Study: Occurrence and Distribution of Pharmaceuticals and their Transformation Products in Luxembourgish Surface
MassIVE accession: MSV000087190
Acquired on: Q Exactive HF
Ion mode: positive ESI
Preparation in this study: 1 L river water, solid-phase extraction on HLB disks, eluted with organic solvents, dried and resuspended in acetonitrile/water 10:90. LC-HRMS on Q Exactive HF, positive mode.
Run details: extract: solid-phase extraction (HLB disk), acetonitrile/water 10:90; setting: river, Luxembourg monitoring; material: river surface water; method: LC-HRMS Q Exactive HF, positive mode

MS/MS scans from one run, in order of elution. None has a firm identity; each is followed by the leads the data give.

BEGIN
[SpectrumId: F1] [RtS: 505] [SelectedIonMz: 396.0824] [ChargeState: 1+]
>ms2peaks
mz 55.0182, i 93, ion C3H3O+; mz 57.0338, i 106, ion C3H5O+; mz 73.0286, i 262, ion C3H5O2+; mz 85.0286, i 134, ion C4H5O2+; mz 90.9947, i 114, ion C3H4ClO+; mz 97.0287, i 103, ion C5H5O2+; mz 99.0443, i 55, ion C5H7O2+; mz 101.0599, i 52, ion C5H9O2+
mz 102.9949, i 74, ion C4H4ClO+; mz 105.0101, i 31; mz 109.0055, i 48, ion C3H6ClO2+; mz 117.0104, i 39; mz 118.9897, i 212, ion C4H4ClO2+; mz 127.0391, i 91, ion C6H7O3+; mz 133.0054, i 112, ion C5H6ClO2+; mz 145.0053, i 282, ion C6H6ClO2+
mz 151.0161, i 79, ion C5H8ClO3+; mz 163.0159, i 935, ion C6H8ClO3+; mz 181.0265, i 999, ion C6H10ClO4+; mz 198.0531, i 105, ion C6H13ClNO4+; mz 307.0114, i 49; mz 382.2310, i 61
END
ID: Ion C12H24Cl2NO9+, likely [M+NH4]+ of C12H20Cl2O9; structure open. Class: Organooxygen compounds.
Ranked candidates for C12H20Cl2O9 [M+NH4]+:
  OCC1OC(CCl)(OC2OC(CO)C(Cl)C(O)C2O)C(O)C1O 0.17
  OCC1OC(OC2(CO)OC(CCl)C(O)C2O)C(O)C(O)C1Cl 0.12
  OCC1OC(OC2(CCl)OC(CO)C(O)C2O)C(Cl)C(O)C1O 0.09
  OCC1OC(CCl)(OC2OC(CCl)C(O)C(O)C2O)C(O)C1O 0.08
  OCC1OC(OC2(CCl)OC(CO)C(O)C2O)C(O)C(Cl)C1O (in silico) 0.03
  other 0.51

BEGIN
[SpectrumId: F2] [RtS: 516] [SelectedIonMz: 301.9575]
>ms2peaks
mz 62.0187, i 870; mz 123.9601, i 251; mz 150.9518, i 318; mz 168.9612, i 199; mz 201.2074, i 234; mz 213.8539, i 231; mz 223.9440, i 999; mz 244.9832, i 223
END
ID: Likely inorganic or metal-containing ion.

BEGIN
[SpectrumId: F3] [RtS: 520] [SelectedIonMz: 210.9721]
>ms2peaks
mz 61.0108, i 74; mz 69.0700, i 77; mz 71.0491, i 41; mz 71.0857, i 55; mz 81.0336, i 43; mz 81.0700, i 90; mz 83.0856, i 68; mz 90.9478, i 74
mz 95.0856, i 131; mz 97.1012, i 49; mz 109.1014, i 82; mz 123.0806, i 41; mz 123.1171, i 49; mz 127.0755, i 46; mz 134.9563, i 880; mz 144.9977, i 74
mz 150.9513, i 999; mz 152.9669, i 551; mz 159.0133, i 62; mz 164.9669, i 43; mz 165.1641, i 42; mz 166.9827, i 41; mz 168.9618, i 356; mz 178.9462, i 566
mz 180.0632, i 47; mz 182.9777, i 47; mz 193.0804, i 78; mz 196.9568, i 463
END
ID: Likely inorganic or metal-containing ion.

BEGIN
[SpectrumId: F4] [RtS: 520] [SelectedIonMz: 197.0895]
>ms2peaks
mz 84.0810, i 32; mz 134.9563, i 104; mz 144.9978, i 32; mz 150.9514, i 120; mz 152.9670, i 65; mz 164.9668, i 32; mz 168.9619, i 51; mz 180.0634, i 999, ion C7H9F3NO+ (loss of NH3)
mz 182.9775, i 52; mz 183.0507, i 42
END
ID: Best ion formula, uncertain: C7H12F3N2O+. Possibly formed in the source.

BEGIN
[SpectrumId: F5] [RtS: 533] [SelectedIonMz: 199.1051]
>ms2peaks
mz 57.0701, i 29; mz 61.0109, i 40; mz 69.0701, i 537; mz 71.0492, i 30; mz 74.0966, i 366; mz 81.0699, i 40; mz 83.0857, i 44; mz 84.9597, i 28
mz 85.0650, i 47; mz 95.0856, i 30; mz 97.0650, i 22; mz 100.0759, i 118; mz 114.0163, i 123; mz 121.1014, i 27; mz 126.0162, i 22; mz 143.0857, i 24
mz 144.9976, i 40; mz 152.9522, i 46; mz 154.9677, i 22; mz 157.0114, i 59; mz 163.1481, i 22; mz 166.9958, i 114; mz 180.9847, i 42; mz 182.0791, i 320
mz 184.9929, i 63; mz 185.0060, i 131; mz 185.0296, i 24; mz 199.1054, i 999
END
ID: Mass differences fit NH3 to 182.0791. Low-mass fragments fit 100.0759 C5H10NO+, 85.0650 C5H9O+, 74.0966 C4H12N+, 71.0492 C4H7O+, 69.0701 C5H9+, 57.0701 C4H9+. Tentative formulas, best first: C7H16N2NaO3+ 0.32.

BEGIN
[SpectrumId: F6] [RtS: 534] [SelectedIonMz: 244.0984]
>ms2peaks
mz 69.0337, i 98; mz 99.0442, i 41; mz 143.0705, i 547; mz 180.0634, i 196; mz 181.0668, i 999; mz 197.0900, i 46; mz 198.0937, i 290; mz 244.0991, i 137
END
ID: [M+H]+ of C8H13F3N2O3; best candidate, uncertain: N(6)-trifluoroacetyl-lysine, NC(CCCCNC(=O)C(F)(F)F)C(=O)O. Class: Carboxylic acids and derivatives. What was isolated is the M+1 isotope of that ion.

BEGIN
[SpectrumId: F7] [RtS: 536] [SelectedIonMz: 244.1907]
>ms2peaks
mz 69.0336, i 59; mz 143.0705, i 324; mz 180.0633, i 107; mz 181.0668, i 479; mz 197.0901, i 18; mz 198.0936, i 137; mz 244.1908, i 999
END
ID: Best ion formula, uncertain: C13H26NO3+. A better scan would help confirm this.

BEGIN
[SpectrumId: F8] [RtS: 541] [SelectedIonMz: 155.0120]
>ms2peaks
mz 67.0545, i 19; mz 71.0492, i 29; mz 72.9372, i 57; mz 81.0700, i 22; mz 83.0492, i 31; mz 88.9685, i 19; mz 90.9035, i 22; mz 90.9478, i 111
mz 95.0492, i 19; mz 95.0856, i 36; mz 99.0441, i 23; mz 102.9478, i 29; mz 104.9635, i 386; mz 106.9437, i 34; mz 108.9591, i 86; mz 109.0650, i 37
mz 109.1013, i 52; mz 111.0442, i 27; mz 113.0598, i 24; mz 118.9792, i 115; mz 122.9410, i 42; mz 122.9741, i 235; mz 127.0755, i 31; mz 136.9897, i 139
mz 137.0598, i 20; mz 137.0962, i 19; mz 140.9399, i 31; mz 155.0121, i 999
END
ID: Reads as iron adduct ion (FeCH11N2O3+).

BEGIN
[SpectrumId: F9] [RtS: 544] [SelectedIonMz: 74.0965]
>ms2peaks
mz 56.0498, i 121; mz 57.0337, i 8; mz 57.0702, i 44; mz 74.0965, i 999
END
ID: Best ion formula, uncertain: C4H12N+.

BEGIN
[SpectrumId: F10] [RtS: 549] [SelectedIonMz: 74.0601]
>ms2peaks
mz 56.0497, i 742, ion C3H6N+ (loss of H2O); mz 57.0338, i 42, ion C3H5O+ (loss of NH3); mz 57.0701, i 225; mz 74.0602, i 999, ion precursor
END
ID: Ion C3H8NO+, likely [M+H]+ of C3H7NO; structure open.
Ranked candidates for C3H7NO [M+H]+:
  Aminoacetone, CC(=O)CN 0.28
  other 0.72

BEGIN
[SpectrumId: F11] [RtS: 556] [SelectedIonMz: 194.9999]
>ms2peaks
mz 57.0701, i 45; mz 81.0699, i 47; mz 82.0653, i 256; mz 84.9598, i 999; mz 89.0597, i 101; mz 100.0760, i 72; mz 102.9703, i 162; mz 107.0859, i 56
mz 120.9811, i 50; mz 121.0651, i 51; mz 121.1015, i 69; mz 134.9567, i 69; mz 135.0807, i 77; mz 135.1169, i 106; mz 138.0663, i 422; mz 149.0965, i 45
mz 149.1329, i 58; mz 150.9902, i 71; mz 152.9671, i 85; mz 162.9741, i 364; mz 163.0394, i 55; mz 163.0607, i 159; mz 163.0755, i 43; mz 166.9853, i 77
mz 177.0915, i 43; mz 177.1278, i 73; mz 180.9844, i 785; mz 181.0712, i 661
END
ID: Likely inorganic or metal-containing ion.

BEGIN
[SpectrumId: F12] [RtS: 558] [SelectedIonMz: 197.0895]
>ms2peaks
mz 84.0809, i 40; mz 134.9563, i 124; mz 144.9977, i 41; mz 150.9513, i 133; mz 152.9670, i 74; mz 164.9669, i 45; mz 168.9619, i 53; mz 180.0633, i 999, ion C7H9F3NO+ (loss of NH3)
mz 182.9776, i 54; mz 183.0504, i 57
END
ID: Best ion formula, uncertain: C7H12F3N2O+. Possibly formed in the source.

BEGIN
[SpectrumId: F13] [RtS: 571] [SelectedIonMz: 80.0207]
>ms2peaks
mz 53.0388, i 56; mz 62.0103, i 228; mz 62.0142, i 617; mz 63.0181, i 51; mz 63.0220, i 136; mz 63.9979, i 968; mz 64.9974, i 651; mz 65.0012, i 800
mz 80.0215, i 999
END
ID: Mass differences fit H2O to 62.0103.

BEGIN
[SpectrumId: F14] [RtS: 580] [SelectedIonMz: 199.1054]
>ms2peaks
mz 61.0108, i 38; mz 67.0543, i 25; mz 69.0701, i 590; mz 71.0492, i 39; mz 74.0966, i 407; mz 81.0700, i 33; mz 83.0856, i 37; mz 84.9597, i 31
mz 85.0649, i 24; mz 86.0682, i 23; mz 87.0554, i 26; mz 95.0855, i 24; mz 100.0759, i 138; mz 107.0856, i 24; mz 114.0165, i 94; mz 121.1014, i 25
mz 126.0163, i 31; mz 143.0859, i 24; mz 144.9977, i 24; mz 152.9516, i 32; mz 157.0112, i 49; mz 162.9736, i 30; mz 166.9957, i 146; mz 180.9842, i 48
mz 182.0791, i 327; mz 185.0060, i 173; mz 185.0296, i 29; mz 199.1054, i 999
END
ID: Mass differences fit NH3 to 182.0791. Low-mass fragments fit 100.0759 C5H10NO+, 74.0966 C4H12N+, 71.0492 C4H7O+, 69.0701 C5H9+. Tentative formulas, best first: C7H16N2NaO3+ 0.47.

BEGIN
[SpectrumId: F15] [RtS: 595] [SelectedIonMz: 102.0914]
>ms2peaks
mz 56.0498, i 130, ion C3H6N+ (loss of C2H6O); mz 57.0702, i 43, ion C4H9+ (loss of CH3NO); mz 58.0654, i 185, ion C3H8N+ (loss of C2H4O); mz 74.0238, i 595; mz 74.0601, i 366, ion C3H8NO+ (loss of C2H4); mz 74.0965, i 97, ion C4H12N+ (loss of CO); mz 84.0445, i 134; mz 85.0286, i 48
mz 102.0915, i 999, ion precursor
END
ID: Composition C5H12NO+; not identified further.

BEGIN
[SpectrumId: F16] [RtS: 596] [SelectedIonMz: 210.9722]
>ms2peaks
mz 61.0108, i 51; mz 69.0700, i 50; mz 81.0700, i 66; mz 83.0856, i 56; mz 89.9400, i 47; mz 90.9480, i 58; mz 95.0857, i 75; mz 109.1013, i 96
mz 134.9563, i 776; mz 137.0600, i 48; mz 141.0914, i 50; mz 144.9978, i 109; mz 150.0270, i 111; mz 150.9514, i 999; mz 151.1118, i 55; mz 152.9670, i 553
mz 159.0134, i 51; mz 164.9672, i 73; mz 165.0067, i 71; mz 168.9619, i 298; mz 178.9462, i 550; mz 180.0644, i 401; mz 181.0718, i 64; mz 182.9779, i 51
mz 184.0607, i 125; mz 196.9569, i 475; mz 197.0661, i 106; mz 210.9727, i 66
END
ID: Likely inorganic or metal-containing ion.

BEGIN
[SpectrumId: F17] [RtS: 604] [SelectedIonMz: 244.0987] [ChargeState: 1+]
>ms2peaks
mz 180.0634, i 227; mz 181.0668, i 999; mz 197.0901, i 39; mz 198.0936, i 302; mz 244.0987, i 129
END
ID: [M+H]+ of C8H13F3N2O3; best candidate, uncertain: N(6)-trifluoroacetyl-lysine, NC(CCCCNC(=O)C(F)(F)F)C(=O)O. Class: Carboxylic acids and derivatives. What was isolated is the M+1 isotope of that ion.

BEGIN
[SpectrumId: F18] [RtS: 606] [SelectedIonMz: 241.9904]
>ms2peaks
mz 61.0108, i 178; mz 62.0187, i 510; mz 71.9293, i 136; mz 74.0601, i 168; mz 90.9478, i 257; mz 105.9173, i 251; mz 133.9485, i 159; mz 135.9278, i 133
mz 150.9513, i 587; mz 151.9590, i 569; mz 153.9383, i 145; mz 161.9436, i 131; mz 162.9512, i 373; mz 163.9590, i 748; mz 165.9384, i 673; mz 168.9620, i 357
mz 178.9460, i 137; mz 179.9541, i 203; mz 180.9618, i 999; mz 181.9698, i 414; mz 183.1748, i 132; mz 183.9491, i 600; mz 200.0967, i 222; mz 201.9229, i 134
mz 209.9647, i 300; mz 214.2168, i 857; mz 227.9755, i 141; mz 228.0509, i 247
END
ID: Likely inorganic or metal-containing ion.

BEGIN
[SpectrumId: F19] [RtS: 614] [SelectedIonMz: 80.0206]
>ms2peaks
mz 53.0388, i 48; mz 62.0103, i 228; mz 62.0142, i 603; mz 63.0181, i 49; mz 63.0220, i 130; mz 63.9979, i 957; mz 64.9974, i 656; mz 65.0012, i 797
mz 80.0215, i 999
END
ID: Mass differences fit H2O to 62.0103.
